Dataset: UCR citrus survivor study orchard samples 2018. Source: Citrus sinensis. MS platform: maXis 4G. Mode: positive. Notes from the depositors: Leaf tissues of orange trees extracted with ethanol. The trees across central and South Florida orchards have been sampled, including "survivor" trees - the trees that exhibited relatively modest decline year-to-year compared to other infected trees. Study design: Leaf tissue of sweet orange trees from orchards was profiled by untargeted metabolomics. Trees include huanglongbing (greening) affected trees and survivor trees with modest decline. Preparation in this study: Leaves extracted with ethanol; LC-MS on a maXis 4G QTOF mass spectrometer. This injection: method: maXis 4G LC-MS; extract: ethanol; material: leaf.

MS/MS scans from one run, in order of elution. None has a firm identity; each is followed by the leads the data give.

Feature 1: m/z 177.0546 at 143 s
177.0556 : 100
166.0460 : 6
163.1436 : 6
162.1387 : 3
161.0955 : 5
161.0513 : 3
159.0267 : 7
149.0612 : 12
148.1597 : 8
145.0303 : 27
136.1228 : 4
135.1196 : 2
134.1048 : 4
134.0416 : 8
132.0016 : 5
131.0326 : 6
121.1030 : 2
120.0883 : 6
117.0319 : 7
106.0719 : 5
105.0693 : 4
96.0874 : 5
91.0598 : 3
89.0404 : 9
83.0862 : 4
Likely formula C10H8O3 ([M+H]+, ion C10H9O3+).

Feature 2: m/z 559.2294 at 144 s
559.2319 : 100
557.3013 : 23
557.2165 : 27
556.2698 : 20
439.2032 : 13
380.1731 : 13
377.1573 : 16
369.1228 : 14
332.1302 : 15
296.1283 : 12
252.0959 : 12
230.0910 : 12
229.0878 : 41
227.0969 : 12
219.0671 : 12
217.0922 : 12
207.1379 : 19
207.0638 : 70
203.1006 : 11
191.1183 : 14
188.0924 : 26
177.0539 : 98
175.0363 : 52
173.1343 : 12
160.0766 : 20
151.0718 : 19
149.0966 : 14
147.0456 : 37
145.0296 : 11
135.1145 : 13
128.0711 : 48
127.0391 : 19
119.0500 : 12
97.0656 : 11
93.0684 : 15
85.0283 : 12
Low-mass fragments fit 127.0391 C6H7O3+, 85.0283 C4H5O2+.

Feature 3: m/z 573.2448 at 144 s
573.2451 : 100 = C29H37N2O10+ precursor
571.2742 : 1
571.2542 : 1
570.3112 : 1
539.2084 : 1
395.1719 : 1
369.1195 : 1
367.1376 : 1
366.1339 : 3 = C21H20NO5+
351.1053 : 1
349.1418 : 1 = C22H21O4+
345.2390 : 1
324.1256 : 1
219.0643 : 1 = C12H11O4+
208.0704 : 1
207.0655 : 12 = C11H11O4+
206.1365 : 1
205.1323 : 2 = C12H17N2O+
205.0858 : 1 = C12H13O3+
191.0699 : 1 = C11H11O3+
184.0759 : 1 = C12H10NO+
175.0390 : 3 = C10H7O3+
173.0604 : 1 = C11H9O2+
167.0694 : 2 = C9H11O3+
160.0753 : 5 = C10H10NO+
147.0436 : 1 = C9H7O2+
146.0610 : 2
145.0642 : 1 = C10H9O+
Likely formula C29H36N2O10 ([M+H]+, ion C29H37N2O10+). (p = 0.73)

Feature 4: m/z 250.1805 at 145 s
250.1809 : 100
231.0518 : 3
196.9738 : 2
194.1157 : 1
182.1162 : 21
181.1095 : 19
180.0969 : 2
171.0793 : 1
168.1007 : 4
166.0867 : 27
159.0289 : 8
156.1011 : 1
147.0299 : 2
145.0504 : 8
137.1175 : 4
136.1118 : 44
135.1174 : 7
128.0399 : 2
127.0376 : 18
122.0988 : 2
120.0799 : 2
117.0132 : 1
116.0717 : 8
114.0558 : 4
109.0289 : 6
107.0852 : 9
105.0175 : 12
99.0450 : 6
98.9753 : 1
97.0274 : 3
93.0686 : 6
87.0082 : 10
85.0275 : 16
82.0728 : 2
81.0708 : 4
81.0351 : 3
Low-mass fragments fit 136.1118 C9H14N+, 109.0289 C6H5O2+, 107.0852 C8H11+.

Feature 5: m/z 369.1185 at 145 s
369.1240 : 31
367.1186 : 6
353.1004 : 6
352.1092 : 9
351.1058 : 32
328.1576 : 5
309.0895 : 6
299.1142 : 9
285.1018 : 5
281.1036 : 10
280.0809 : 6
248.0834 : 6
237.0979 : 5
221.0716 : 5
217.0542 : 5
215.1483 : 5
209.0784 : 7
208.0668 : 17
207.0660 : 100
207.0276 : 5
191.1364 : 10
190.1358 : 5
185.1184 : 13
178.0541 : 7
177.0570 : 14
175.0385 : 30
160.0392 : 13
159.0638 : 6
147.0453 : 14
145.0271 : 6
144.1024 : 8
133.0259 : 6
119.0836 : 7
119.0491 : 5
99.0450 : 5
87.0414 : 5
Likely formula C17H20O9 ([M+H]+, ion C17H21O9+).

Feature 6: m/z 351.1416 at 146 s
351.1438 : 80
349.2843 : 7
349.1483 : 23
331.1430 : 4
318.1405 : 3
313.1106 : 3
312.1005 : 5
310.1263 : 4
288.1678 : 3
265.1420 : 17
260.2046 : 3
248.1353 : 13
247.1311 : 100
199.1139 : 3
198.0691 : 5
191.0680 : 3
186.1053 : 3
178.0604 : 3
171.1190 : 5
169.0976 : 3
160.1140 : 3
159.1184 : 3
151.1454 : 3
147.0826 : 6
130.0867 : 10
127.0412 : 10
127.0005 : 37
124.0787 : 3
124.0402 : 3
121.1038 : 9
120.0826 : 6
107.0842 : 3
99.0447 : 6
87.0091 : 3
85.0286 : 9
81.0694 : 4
Mass differences fit C3H2O3 to 265.1420. Low-mass fragments fit 85.0286 C4H5O2+.

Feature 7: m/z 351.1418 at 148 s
351.1427 : 100
349.2814 : 6
349.1388 : 39
340.1634 : 2
335.1030 : 3
334.1541 : 2
331.1201 : 3
323.6580 : 3
289.0842 : 2
275.0908 : 3
273.0751 : 5
265.1422 : 19 = C15H21O4+ (loss of CH3NaO3)
259.0909 : 3
248.1356 : 12
247.1296 : 93 = C13H20NaO3+
231.0481 : 8 = C7H12NaO7+
222.0888 : 3
219.1040 : 3
207.1391 : 3
207.0772 : 3
207.0653 : 3
177.0571 : 3
149.0982 : 3
137.0620 : 3
133.0682 : 3
128.0465 : 6
127.0393 : 26 = C6H7O3+
127.0005 : 26 = C3H4NaO4+
123.0522 : 4
122.0279 : 2
109.0260 : 5 = C4H6NaO2+
105.0691 : 11 = C8H9+
97.0236 : 3
87.0072 : 6 = C3H3O3+
85.0308 : 9
81.0303 : 3
Best ion formula, uncertain: C16H24NaO7+. (p = 0.86).
Candidates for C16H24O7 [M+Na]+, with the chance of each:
- Rhododendrin, CC(CCc1ccc(O)cc1)OC1OC(CO)C(O)C(O)C1O, p=0.11
- Cc1cc(O)c(C(C)C)cc1OC1OC(CO)C(O)C(O)C1O, p=0.06
- something else, p=0.83

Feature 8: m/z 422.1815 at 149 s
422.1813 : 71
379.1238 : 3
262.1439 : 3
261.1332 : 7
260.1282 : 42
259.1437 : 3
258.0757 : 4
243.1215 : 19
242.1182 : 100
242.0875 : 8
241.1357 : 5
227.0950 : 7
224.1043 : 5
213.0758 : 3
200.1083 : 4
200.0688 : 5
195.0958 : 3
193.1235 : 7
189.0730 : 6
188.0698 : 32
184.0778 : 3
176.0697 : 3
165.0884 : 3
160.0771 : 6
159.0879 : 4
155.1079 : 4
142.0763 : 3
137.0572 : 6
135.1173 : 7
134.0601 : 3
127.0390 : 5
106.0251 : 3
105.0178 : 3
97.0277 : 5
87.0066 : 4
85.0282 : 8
Likely formula C21H27NO8 ([M+H]+, ion C21H28NO8+).

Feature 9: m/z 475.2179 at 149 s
475.2132 : 12 = C22H35O11+ precursor
473.2022 : 19
369.1166 : 16
251.0663 : 17
249.0620 : 8
231.0483 : 13
229.0870 : 33
228.1689 : 12
227.1646 : 84 = C13H23O3+
226.1544 : 8
225.1479 : 25 = C13H21O3+
209.1545 : 67
208.1427 : 7
207.1386 : 42
207.0654 : 100 = C11H11O4+
191.1441 : 15
189.1299 : 9
183.1375 : 10 = C11H19O2+
175.0387 : 30 = C10H7O3+
169.1210 : 9
163.0388 : 13 = C9H7O3+
161.1342 : 10
159.0292 : 11 = C6H7O5+
149.0987 : 11
147.0439 : 13 = C9H7O2+
145.0498 : 9 = C6H9O4+
137.0969 : 8
135.1167 : 7 = C10H15+
133.1001 : 18 = C10H13+
127.0385 : 23 = C6H7O3+
123.1159 : 7 = C9H15+
119.0871 : 7
107.0851 : 12 = C8H11+
105.0173 : 8 = C3H5O4+
99.0440 : 22 = C5H7O2+
85.0290 : 16 = C4H5O2+
Likely formula C22H34O11 ([M+H]+, ion C22H35O11+). (p = 0.79)

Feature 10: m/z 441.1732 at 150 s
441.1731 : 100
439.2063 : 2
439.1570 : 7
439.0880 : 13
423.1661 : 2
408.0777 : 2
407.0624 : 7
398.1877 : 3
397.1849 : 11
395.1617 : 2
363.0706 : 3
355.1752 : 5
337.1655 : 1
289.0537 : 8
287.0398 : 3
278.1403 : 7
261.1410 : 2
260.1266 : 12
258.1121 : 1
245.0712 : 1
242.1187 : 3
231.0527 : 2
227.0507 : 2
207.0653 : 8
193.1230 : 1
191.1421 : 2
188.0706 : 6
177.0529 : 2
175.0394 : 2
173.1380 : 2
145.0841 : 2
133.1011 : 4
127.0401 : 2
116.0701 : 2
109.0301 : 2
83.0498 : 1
Likely formula C19H30O10 ([M+Na]+, ion C19H30NaO10+).

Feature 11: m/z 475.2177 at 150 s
475.2232 : 11
473.1991 : 23
472.2054 : 8
387.1631 : 13 = C18H27O9+ (loss of C4H8O2)
251.0662 : 21
249.0650 : 9
231.0523 : 11
229.0863 : 31 = C14H13O3+
228.1699 : 17
227.1639 : 100 = C13H23O3+
225.1497 : 42
211.1693 : 10 = C13H23O2+
210.1576 : 12
209.1533 : 86 = C13H21O2+
208.1388 : 14
207.1387 : 74
207.0667 : 18
191.1433 : 36 = C13H19O+
189.1277 : 16 = C13H17O+
173.1328 : 19 = C13H17+
163.0389 : 9 = C9H7O3+
161.1325 : 14 = C12H17+
151.1116 : 18 = C10H15O+
149.1332 : 11 = C11H17+
149.0956 : 16 = C10H13O+
147.1186 : 8
145.0493 : 20 = C6H9O4+
135.1164 : 13 = C10H15+
133.1004 : 18 = C10H13+
127.0383 : 23 = C6H7O3+
123.1158 : 9 = C9H15+
121.0983 : 13
105.0184 : 20 = C3H5O4+
99.0443 : 15 = C5H7O2+
95.0846 : 10 = C7H11+
85.0281 : 22 = C4H5O2+
Likely formula C22H34O11 ([M+H]+, ion C22H35O11+). (p = 0.79)

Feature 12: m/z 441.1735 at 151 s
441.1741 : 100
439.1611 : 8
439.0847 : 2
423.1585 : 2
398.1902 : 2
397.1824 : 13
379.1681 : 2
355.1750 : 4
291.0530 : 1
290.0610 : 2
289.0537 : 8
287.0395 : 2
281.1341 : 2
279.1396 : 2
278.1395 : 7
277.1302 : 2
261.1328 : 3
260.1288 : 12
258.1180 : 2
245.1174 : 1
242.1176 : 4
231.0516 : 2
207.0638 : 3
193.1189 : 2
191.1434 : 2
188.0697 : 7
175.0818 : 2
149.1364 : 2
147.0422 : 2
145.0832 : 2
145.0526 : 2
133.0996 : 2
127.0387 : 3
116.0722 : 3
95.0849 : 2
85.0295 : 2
Ion formula C19H30NaO10+; adduct and structure open. This scan alone may not settle the call.

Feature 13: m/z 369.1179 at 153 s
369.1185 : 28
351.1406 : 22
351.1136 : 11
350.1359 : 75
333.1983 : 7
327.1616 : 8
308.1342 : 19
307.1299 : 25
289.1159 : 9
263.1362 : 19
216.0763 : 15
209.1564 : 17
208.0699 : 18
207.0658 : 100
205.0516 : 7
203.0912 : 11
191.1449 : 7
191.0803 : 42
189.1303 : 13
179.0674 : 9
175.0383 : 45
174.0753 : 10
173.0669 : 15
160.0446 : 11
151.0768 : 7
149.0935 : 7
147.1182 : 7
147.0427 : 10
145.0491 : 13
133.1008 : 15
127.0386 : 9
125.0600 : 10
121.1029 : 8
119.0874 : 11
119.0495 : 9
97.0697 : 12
Likely formula C17H20O9 ([M+H]+, ion C17H21O9+). Much of the strong signal is not assigned to this ion.

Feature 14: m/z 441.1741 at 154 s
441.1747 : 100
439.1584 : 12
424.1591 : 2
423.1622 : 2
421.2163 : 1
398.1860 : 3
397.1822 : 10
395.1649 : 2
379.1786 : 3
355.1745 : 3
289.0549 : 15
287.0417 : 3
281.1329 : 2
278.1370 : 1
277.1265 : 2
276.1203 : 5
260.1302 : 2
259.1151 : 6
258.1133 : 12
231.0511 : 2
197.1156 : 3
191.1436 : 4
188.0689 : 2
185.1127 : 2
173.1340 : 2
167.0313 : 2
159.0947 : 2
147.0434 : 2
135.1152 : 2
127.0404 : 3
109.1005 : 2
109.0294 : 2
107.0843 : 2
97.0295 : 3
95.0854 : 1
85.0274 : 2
Ion formula C19H30NaO10+; adduct and structure open. This scan alone may not settle the call.

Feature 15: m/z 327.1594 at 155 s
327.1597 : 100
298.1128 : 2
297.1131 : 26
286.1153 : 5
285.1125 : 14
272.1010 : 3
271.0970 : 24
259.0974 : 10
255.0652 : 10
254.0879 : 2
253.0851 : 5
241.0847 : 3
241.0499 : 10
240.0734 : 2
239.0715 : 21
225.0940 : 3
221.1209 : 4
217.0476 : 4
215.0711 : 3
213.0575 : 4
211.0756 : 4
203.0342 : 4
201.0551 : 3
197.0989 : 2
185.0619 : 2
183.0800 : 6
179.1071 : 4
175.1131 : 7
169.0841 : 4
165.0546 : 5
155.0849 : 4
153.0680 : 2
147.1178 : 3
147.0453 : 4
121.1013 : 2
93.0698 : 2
Likely formula C20H22O4 ([M+H]+, ion C20H23O4+).

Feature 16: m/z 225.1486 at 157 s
225.1492 : 15 = C13H21O3+ precursor
207.1383 : 17 = C13H19O2+ (loss of H2O)
190.1290 : 6
189.1280 : 6 = C13H17O+ (loss of 2 H2O)
187.0278 : 5
175.0365 : 5
171.1237 : 4
170.0923 : 5
169.0865 : 33 = C9H13O3+ (loss of C4H8)
167.1091 : 6
161.1311 : 23
151.0757 : 100 = C9H11O2+ (loss of C4H10O)
147.1155 : 9
147.0812 : 6
134.0635 : 4
133.0994 : 6
133.0666 : 18
127.0761 : 7 = C7H11O2+ (loss of C6H10O)
125.0585 : 9 = C7H9O2+
124.1206 : 7
123.1149 : 5
123.0823 : 10
121.1010 : 52 = C9H13+
120.9337 : 4
119.0831 : 8
109.1009 : 6 = C8H13+
109.0630 : 10
107.0862 : 8 = C8H11+
107.0456 : 5
105.0683 : 14
97.0654 : 8 = C6H9O+
95.0852 : 16 = C7H11+
93.0698 : 21 = C7H9+
81.0684 : 6
81.0327 : 11 = C5H5O+
79.0534 : 13 = C6H7+
Ion formula C13H21O3+; adduct and structure open. This scan alone may not settle the call. (p = 0.95)
